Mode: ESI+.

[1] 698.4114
- 95.086 (16) <C7H11+>
- 135.081 (21) <C9H11O+>
- 141.091 (24) <C8H13O2+>
- 145.101 (22) <C11H13+>
- 147.117 (52) <C11H15+>
- 171.117 (14) <C13H15+>
- 187.112 (14) <C13H15O+>
- 189.128 (62) <C13H17O+>
- 221.133 (15) <C17H17+>
- 263.179 (14) <C20H23+>
- 323.201 (14) <C22H27O2+>
- 397.238 (20)
- 405.279 (21)
- 423.290 (17)
- 447.292 (22)
- 465.301 (59)
- 483.310 (100)
- 501.322 (31) <C30H45O6+>
Annotation: The ion is C36H60NO12+. (p = 0.99). Elutes at 3.3 min.

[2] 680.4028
- 95.086 (32) <C7H11+>
- 107.086 (64) <C8H11+>
- 123.081 (26) <C8H11O+>
- 135.080 (47) <C9H11O+>
- 145.102 (48) <C11H13+>
- 147.117 (67) <C11H15+>
- 149.096 (100) <C10H13O+>
- 159.117 (27) <C12H15+>
- 163.112 (35) <C11H15O+>
- 171.117 (40) <C13H15+>
- 189.128 (74) <C13H17O+>
- 241.160 (25) <C17H21O+>
- 281.190 (30) <C20H25O+>
- 387.216 (38) <C23H31O5+>
- 405.280 (28)
- 447.289 (40)
- 465.302 (56)
- 483.313 (34) <C30H43O5+>
Annotation: Likely formula C36H54O11 ([M+NH4]+, ion C36H58NO11+). Class: Steroids and steroid derivatives. (p = 0.79). Elutes at 3.3 min.

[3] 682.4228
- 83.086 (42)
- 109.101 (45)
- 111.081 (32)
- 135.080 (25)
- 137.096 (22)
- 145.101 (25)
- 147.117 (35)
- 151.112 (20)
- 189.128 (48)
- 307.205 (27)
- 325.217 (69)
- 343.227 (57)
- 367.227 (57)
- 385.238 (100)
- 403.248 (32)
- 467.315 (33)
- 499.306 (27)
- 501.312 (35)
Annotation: Low-mass fragments fit 151.112 C10H15O+, 147.117 C11H15+, 145.101 C11H13+, 137.096 C9H13O+, 135.080 C9H11O+, 111.081 C7H11O+, 109.101 C8H13+, 83.086 C6H11+. Elutes at 3.4 min.

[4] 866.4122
- 97.065 (13) <C6H9O+>
- 111.081 (63) <C7H11O+>
- 123.081 (17) <C8H11O+>
- 135.081 (11) <C9H11O+>
- 137.096 (12) <C9H13O+>
- 139.075 (23) <C8H11O2+>
- 145.061 (15) <C5H9N2O3+>
- 165.091 (21) <C10H13O2+>
- 179.049 (10)
- 183.117 (15) <C14H15+>
- 187.112 (11) <C13H15O+>
- 315.196 (11) <C20H27O3+>
- 323.201 (15)
- 341.211 (12)
- 369.207 (35)
- 387.217 (28)
- 481.296 (58)
- 499.306 (100)
Annotation: Tentative composition C42H64N3O14S+. (p = 0.61). Elutes at 3.4 min.
Ranked candidates for C42H63N3O14S [M+H]+: 0.15 CC(=O)OC(C)(C)C(CC(=O)C(C)(O)C1C(O)CC2(C)C3CC=C4C(CC(O)C(=O)C4(C)C)C3(C)C(=O)CC12C)SCC(NC(=O)CCC(N)C(=O)O)C(=O)NCC(=O)O (in silico) | 0.85 none of these

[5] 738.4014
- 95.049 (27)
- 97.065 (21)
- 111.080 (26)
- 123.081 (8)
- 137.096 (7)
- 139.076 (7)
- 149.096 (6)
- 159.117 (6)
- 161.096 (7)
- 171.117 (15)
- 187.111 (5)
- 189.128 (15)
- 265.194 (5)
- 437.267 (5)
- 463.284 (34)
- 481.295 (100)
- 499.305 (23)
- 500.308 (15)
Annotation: Ranked ion formulas (unconfirmed): C45H56NO8+ (97% of fragment height). Low-mass fragments fit 171.117 C13H15+, 159.117 C12H15+, 149.096 C10H13O+, 123.081 C8H11O+, 111.080 C7H11O+, 97.065 C6H9O+, 95.049 C6H7O+. Elutes at 3.4 min.

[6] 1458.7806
- 95.049 (31) <C6H7O+>
- 97.065 (18) <C6H9O+>
- 111.080 (20) <C7H11O+>
- 135.080 (22) <C9H11O+>
- 149.096 (18) <C10H13O+>
- 161.096 (31) <C11H13O+>
- 175.112 (17) <C12H15O+>
- 189.127 (14) <C13H17O+>
- 241.159 (15) <C17H21O+>
- 325.216 (17) <C22H29O2+>
- 445.274 (19) <C30H37O3+>
- 463.285 (44) <C30H39O4+>
- 481.295 (100) <C30H41O5+>
- 499.304 (19) <C30H43O6+>
- 577.316 (15)
- 607.327 (30)
- 625.338 (68)
- 643.348 (35)
Annotation: [2M+NH4]+ of C38H56O13; a weak lead is Cucurbitacin B 2-O-beta-D-glucoside, CC(=O)OC(C)(C)C=CC(=O)C(C)(O)C1C(O)CC2(C)C3CC=C4C(CC(OC5OC(CO)C(O)C(O)C5O)C(=O)C4(C)C)C3(C)C(=O)CC12C or something close to it. Class: Steroids and steroid derivatives. Another ion of the same compound would help confirm this. (p = 0.56). Elutes at 3.5 min.

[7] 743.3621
- 163.999 (4)
- 250.040 (3)
- 351.142 (19) <C16H24NaO7+>
- 683.341 (100) <C36H52NaO11+ (loss of C2H4O2)>
- 743.363 (36) <C38H56NaO13+ (precursor)>
Annotation: Likely Cucurbitacin B 2-O-beta-D-glucoside, CC(=O)OC(C)(C)C=CC(=O)C(C)(O)C1C(O)CC2(C)C3CC=C4C(CC(OC5OC(CO)C(O)C(O)C5O)C(=O)C4(C)C)C3(C)C(=O)CC12C or a close isomer (C38H56O13, [M+Na]+). Class: Steroids and steroid derivatives. (p = 0.72). Elutes at 3.5 min.
Ranked candidates for C38H56O13 [M+Na]+: 0.19 Cucurbitacin B 2-O-beta-D-glucoside, CC(=O)OC(C)(C)C=CC(=O)C(C)(O)C1C(O)CC2(C)C3CC=C4C(CC(OC5OC(CO)C(O)C(O)C5O)C(=O)C4(C)C)C3(C)C(=O)CC12C | 0.03 CC(=O)OC(C)(C)C=CC(=O)C(C)(O)C1C(OC2OC(CO)C(O)C(O)C2O)CC2(C)C3CC=C4C(CC(O)C(=O)C4(C)C)C3(C)C(=O)CC12C | 0.78 none of these

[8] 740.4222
- 95.086 (26) <C7H11+>
- 107.086 (8) <C8H11+>
- 113.096 (100) <C7H13O+>
- 121.101 (10) <C9H13+>
- 123.081 (13) <C8H11O+>
- 135.080 (11) <C9H11O+>
- 149.096 (19) <C10H13O+>
- 163.113 (10) <C11H15O+>
- 167.107 (17) <C10H15O2+>
- 175.112 (8) <C12H15O+>
- 189.128 (12) <C13H17O+>
- 447.290 (13)
- 465.299 (32)
- 483.310 (43) <C30H43O5+>
- 501.320 (12) <C30H45O6+>
- 609.341 (13) <C36H49O8+>
- 627.352 (23) <C36H51O9+>
- 645.363 (13) <C36H53O10+ (loss of C2H9NO3)>
Annotation: Likely Arvenin II, CC(=O)OC(C)(C)CCC(=O)C(C)(O)C1C(O)CC2(C)C3CC=C4C(CC(OC5OC(CO)C(O)C(O)C5O)C(=O)C4(C)C)C3(C)C(=O)CC12C or a close isomer (C38H58O13, [M+NH4]+). Class: Steroids and steroid derivatives. (p = 0.86). Elutes at 3.5 min.
Ranked candidates for C38H58O13 [M+NH4]+: 0.12 Arvenin II, CC(=O)OC(C)(C)CCC(=O)C(C)(O)C1C(O)CC2(C)C3CC=C4C(CC(OC5OC(CO)C(O)C(O)C5O)C(=O)C4(C)C)C3(C)C(=O)CC12C | 0.88 none of these

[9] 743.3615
- 203.954 (3)
- 221.987 (2)
- 351.143 (26)
- 683.341 (100) <C36H52NaO11+ (loss of C2H4O2)>
- 743.360 (54) <C38H56NaO13+ (precursor)>
Annotation: Likely Cucurbitacin B 2-O-beta-D-glucoside, CC(=O)OC(C)(C)C=CC(=O)C(C)(O)C1C(O)CC2(C)C3CC=C4C(CC(OC5OC(CO)C(O)C(O)C5O)C(=O)C4(C)C)C3(C)C(=O)CC12C or a close isomer (C38H56O13, [M+Na]+). Class: Steroids and steroid derivatives. (p = 0.85). Elutes at 3.6 min.
Ranked candidates for C38H56O13 [M+Na]+: 0.16 Cucurbitacin B 2-O-beta-D-glucoside, CC(=O)OC(C)(C)C=CC(=O)C(C)(O)C1C(O)CC2(C)C3CC=C4C(CC(OC5OC(CO)C(O)C(O)C5O)C(=O)C4(C)C)C3(C)C(=O)CC12C | 0.04 CC(=O)OC1CC2(C)C3CC=C4C(CC(OC5OC(CO)C(O)C(O)C5O)C(=O)C4(C)C)C3(C)C(=O)CC2(C)C1C(C)(O)C(=O)C=CC(C)(C)O (in silico) | 0.80 none of these

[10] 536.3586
- 95.086 (23) <C7H11+>
- 107.086 (5) <C8H11+>
- 111.044 (3)
- 113.096 (100) <C7H13O+>
- 121.101 (4) <C9H13+>
- 123.081 (11) <C8H11O+>
- 141.091 (3)
- 149.096 (8) <C10H13O+>
- 163.112 (8) <C11H15O+>
- 167.107 (19) <C10H15O2+>
- 185.117 (4)
- 187.112 (3)
- 189.128 (10) <C13H17O+>
- 405.279 (4) <C28H37O2+>
- 409.237 (3)
- 465.298 (20)
- 483.310 (57) <C30H43O5+ (loss of 2 H2O + NH3)>
- 501.320 (32) <C30H45O6+ (loss of H2O + NH3)>
Annotation: [M+NH4]+ of C30H46O7; best candidate, uncertain: Cucurbitacin R, CC(C)(O)CCC(=O)C(C)(O)C1C(O)CC2(C)C3CC=C4C(CC(O)C(=O)C4(C)C)C3(C)C(=O)CC12C. Class: Steroids and steroid derivatives. (p = 0.56). Elutes at 3.7 min.
Ranked candidates for C30H46O7 [M+NH4]+: 0.56 Cucurbitacin R, CC(C)(O)CCC(=O)C(C)(O)C1C(O)CC2(C)C3CC=C4C(CC(O)C(=O)C4(C)C)C3(C)C(=O)CC12C | 0.44 none of these

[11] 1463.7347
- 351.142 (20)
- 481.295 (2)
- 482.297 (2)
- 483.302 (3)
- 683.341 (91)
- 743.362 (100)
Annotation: Tentative composition C76H112NaO26+. Much of the strong signal is not assigned to this ion. Elutes at 3.7 min.

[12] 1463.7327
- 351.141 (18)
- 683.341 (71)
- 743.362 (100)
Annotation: Tentative composition C76H112NaO26+. Much of the strong signal is not assigned to this ion. Elutes at 3.7 min.

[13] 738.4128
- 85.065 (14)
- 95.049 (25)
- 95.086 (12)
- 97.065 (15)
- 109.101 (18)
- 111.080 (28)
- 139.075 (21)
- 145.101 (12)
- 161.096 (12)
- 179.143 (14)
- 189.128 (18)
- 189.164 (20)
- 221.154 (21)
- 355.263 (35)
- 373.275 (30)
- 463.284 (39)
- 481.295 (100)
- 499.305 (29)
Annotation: Low-mass fragments fit 145.101 C11H13+, 111.080 C7H11O+, 109.101 C8H13+, 97.065 C6H9O+, 95.086 C7H11+, 95.049 C6H7O+, 85.065 C5H9O+. Elutes at 3.8 min.

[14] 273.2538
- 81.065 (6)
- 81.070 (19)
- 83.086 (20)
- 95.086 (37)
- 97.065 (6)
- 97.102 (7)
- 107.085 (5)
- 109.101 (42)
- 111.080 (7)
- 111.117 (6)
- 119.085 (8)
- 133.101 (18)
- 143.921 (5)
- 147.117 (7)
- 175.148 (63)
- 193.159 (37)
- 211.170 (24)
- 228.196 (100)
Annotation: Ranked ion formulas (unconfirmed): C15H33N2O2+ (69% of fragment height). The first would be C15H32N2O2 as [M+H]+. Assuming C15H33N2O2+: fragment formulas: 228.196 C13H26NO2+, 147.117 C11H15+, 133.101 C10H13+, 119.085 C9H11+, 111.117 C8H15+, 111.080 C7H11O+, 109.101 C8H13+, 107.085 C8H11+, 97.102 C7H13+, 97.065 C6H9O+, 95.086 C7H11+, 83.086 C6H11+, 81.070 C6H9+. Losses from the precursor: C2H7N to 228.196. Elutes at 3.9 min.

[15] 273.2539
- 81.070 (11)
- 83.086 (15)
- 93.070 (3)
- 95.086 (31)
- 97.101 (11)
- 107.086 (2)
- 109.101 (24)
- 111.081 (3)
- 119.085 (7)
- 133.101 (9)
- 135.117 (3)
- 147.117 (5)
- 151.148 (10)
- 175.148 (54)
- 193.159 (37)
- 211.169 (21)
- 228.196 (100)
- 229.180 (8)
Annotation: Ranked ion formulas (unconfirmed): C15H33N2O2+ (67% of fragment height). Losses from the precursor: C2H7N to 228.196. Low-mass fragments fit 151.148 C11H19+, 109.101 C8H13+, 97.101 C7H13+, 95.086 C7H11+, 83.086 C6H11+, 81.070 C6H9+. Elutes at 4.0 min.

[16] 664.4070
- 107.086 (16) <C8H11+>
- 109.101 (45) <C8H13+>
- 145.101 (14) <C11H13+>
- 147.117 (33) <C11H15+>
- 149.096 (16) <C10H13O+>
- 171.117 (15) <C13H15+>
- 175.112 (13) <C12H15O+>
- 189.127 (67) <C13H17O+>
- 283.205 (16) <C20H27O+>
- 307.205 (20) <C22H27O+>
- 325.216 (71) <C22H29O2+>
- 343.227 (29) <C22H31O3+>
- 367.227 (31) <C24H31O3+>
- 385.238 (44) <C24H33O4+>
- 407.295 (17) <C28H39O2+>
- 425.305 (20) <C28H41O3+>
- 449.305 (32)
- 467.316 (100) <C30H43O4+>
Annotation: Likely formula C36H54O10 ([M+NH4]+, ion C36H58NO10+). Class: Steroids and steroid derivatives. (p = 0.90). Elutes at 4.2 min.
Ranked candidates for C36H54O10 [M+NH4]+: 0.12 CC(C)=CC1CC(C)(O)C2C(CC3(C)C4CC=C5C(CC(OC6OC(CO)C(O)C(O)C6O)C(=O)C5(C)C)C4(C)C(=O)CC23C)O1 (in silico) | 0.88 none of these

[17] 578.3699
- 95.086 (18) <C7H11+>
- 97.065 (36) <C6H9O+>
- 111.081 (99) <C7H11O+>
- 121.101 (21) <C9H13+>
- 123.080 (43) <C8H11O+>
- 137.096 (22) <C9H13O+>
- 139.075 (96) <C8H11O2+>
- 165.091 (48) <C10H13O2+>
- 171.117 (19) <C13H15+>
- 183.101 (18) <C10H15O3+>
- 189.127 (20) <C13H17O+>
- 369.243 (27) <C24H33O3+>
- 371.221 (18) <C23H31O4+>
- 389.232 (18) <C23H33O5+>
- 447.293 (18)
- 465.301 (39) <C30H41O4+>
- 483.311 (100) <C30H43O5+ (loss of C2H9NO3)>
- 501.321 (43) <C30H45O6+ (loss of C2H7NO2)>
Annotation: Likely Cucurbitacin q1, CC(=O)OC(C)(C)C=CC(=O)C(C)(O)C1C(O)CC2(C)C3CC=C4C(CC(O)C(O)C4(C)C)C3(C)C(=O)CC12C or a close isomer (C32H48O8, [M+NH4]+). Class: Steroids and steroid derivatives. (p = 0.80). Elutes at 4.2 min.
Ranked candidates for C32H48O8 [M+NH4]+: 0.27 Cucurbitacin c, CC(=O)OC(C)(C)C=CC(=O)C(C)(O)C1C(O)CC2(C)C3CC=C4C(CCC(O)C4(C)C)C3(CO)C(=O)CC12C | 0.25 Cucurbitacin q1, CC(=O)OC(C)(C)C=CC(=O)C(C)(O)C1C(O)CC2(C)C3CC=C4C(CC(O)C(O)C4(C)C)C3(C)C(=O)CC12C | 0.03 CC(=O)OC(C)(C)C=CC(=O)C(C)(O)C1C(O)CC2(C)C3CC=C(C(C)C)C(CC(=O)CO)C3(C)C(=O)CC12C | 0.45 none of these

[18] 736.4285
- 121.101 (25) <C9H13+>
- 127.039 (15) <C6H7O3+>
- 133.101 (28) <C10H13+>
- 135.117 (28) <C10H15+>
- 147.117 (24) <C11H15+>
- 161.133 (27) <C12H17+>
- 175.149 (15) <C13H19+>
- 179.144 (32) <C12H19O+>
- 189.164 (50) <C14H21+>
- 217.159 (98) <C15H21O+>
- 219.138 (92) <C14H19O2+>
- 319.227 (35) <C20H31O3+>
- 351.268 (100) <C25H35O+>
- 353.248 (44) <C24H33O2+>
- 369.279 (28) <C25H37O2+>
- 371.260 (47) <C24H35O3+>
- 417.315 (25) <C30H41O+>
- 435.326 (32) <C30H43O2+>
Annotation: Likely formula C39H58O12 ([M+NH4]+, ion C39H62NO12+). A better scan would help confirm this. (p = 0.80). Elutes at 4.3 min.

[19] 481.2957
- 93.070 (9) <C7H9+>
- 95.049 (72) <C6H7O+>
- 97.065 (20) <C6H9O+>
- 105.070 (20) <C8H9+>
- 119.085 (10) <C9H11+>
- 123.081 (18) <C8H11O+>
- 137.096 (9) <C9H13O+>
- 145.102 (12) <C11H13+>
- 147.117 (26) <C11H15+>
- 159.117 (11) <C12H15+>
- 161.132 (9) <C12H17+>
- 171.116 (9) <C13H15+>
- 175.112 (21) <C12H15O+>
- 189.128 (22) <C13H17O+>
- 421.274 (10) <C28H37O3+ (loss of C2H4O2)>
- 439.285 (8) <C28H39O4+ (loss of C2H2O)>
- 463.282 (24)
- 481.296 (100) <C30H41O5+ (precursor)>
Annotation: Likely Cucurbitacin D, CC(C)(O)C=CC(=O)C(C)(O)C1C(O)CC2(C)C3CC=C4C(CC(O)C(=O)C4(C)C)C3(C)C(=O)CC12C or a close isomer (C30H44O7, [M+H-2H2O]+). Class: Steroids and steroid derivatives. (p = 0.74). Elutes at 4.4 min.
Ranked candidates: 0.18 Cucurbitacin D, CC(C)(O)C=CC(=O)C(C)(O)C1C(O)CC2(C)C3CC=C4C(CC(O)C(=O)C4(C)C)C3(C)C(=O)CC12C as [M+H-2H2O]+ | 0.13 C=C(C)C=CC(=O)C(C)(O)C1C(O)CC2(C)C3CC=C4C(CC(O)C(=O)C4(C)C)C3(C)C(=O)CC12C as [M+H-H2O]+ | 0.69 none of these

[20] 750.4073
- 83.086 (13) <C6H11+>
- 107.085 (16) <C8H11+>
- 109.101 (51) <C8H13+>
- 145.101 (12) <C11H13+>
- 147.117 (37) <C11H15+>
- 149.096 (18) <C10H13O+>
- 171.116 (23) <C13H15+>
- 189.127 (77) <C13H17O+>
- 283.206 (16) <C20H27O+>
- 307.205 (20) <C22H27O+>
- 325.216 (81) <C22H29O2+>
- 343.226 (33) <C22H31O3+>
- 367.227 (49) <C24H31O3+>
- 385.237 (71) <C24H33O4+>
- 407.294 (17) <C28H39O2+>
- 425.307 (24) <C28H41O3+>
- 449.305 (43) <C30H41O3+>
- 467.317 (100) <C30H43O4+>
Annotation: Likely formula C39H56O13 ([M+NH4]+, ion C39H60NO13+). (p = 0.78). Elutes at 4.4 min.
Ranked candidates for C39H56O13 [M+NH4]+: 0.17 CC(C)=CC1CC(C)(O)C2C(CC3(C)C4CC=C5C(CC(OC6OC(COC(=O)CC(=O)O)C(O)C(O)C6O)C(=O)C5(C)C)C4(C)C(=O)CC23C)O1 (in silico) | 0.83 none of these

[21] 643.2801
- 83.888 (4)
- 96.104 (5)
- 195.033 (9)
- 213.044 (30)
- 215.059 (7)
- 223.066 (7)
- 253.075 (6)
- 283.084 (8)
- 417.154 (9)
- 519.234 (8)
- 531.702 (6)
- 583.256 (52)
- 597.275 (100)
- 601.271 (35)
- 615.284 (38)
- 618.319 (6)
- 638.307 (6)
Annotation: Losses from the precursor: CO to 615.284, C2H2O to 601.271, CH2O2 to 597.275. Elutes at 4.5 min.

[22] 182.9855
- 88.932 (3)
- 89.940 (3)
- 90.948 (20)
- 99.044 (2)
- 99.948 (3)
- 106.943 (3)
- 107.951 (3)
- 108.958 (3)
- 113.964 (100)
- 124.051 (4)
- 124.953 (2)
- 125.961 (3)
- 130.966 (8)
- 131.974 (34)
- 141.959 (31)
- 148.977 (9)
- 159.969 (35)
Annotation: Likely inorganic or metal-containing ion. (p = 0.80). Elutes at 4.5 min.

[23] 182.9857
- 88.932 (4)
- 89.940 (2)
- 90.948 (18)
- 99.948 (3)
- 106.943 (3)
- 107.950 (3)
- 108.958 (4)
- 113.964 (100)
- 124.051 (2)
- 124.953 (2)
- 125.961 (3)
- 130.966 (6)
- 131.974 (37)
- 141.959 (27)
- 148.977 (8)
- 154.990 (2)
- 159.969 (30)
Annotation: Likely inorganic or metal-containing ion. (p = 0.80). Elutes at 4.6 min.

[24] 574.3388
- 95.086 (2)
- 111.080 (4) <C7H11O+>
- 113.096 (4) <C7H13O+>
- 135.081 (3)
- 139.076 (18) <C8H11O2+>
- 149.096 (11) <C10H13O+>
- 163.075 (63) <C10H11O2+>
- 175.112 (3)
- 177.092 (3)
- 181.086 (10) <C10H13O3+>
- 189.127 (4) <C13H17O+>
- 219.101 (10) <C13H15O3+>
- 283.168 (4)
- 325.182 (4) <C21H25O3+>
- 367.192 (3)
- 385.202 (23) <C23H29O5+>
- 479.279 (24) <C30H39O5+ (loss of C2H9NO3)>
- 497.290 (100) <C30H41O6+ (loss of C2H7NO2)>
Annotation: Likely Cucurbitacin E, CC(=O)OC(C)(C)C=CC(=O)C(C)(O)C1C(O)CC2(C)C3CC=C4C(C=C(O)C(=O)C4(C)C)C3(C)C(=O)CC12C (C32H44O8, [M+NH4]+). Class: Steroids and steroid derivatives. (p = 0.75). Elutes at 4.6 min.
Ranked candidates for C32H44O8 [M+NH4]+: 0.75 Cucurbitacin E, CC(=O)OC(C)(C)C=CC(=O)C(C)(O)C1C(O)CC2(C)C3CC=C4C(C=C(O)C(=O)C4(C)C)C3(C)C(=O)CC12C | 0.25 none of these

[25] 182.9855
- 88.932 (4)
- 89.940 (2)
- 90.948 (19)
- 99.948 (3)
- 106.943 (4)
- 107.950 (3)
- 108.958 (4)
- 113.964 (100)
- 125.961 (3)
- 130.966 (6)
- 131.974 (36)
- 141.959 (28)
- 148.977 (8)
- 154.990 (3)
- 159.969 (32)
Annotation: Likely inorganic or metal-containing ion. (p = 0.80). Elutes at 4.7 min.

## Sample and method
Organism: Cucumis melo
Instrument: Q Exactive
Preparation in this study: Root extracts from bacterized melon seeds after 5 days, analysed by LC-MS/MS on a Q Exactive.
Setting: root position: mitad
Time: 5 days
Treatment: uninoculated control
Material: seed root
Dataset: Bacterized roots 3
Keywords: bacterial interactions
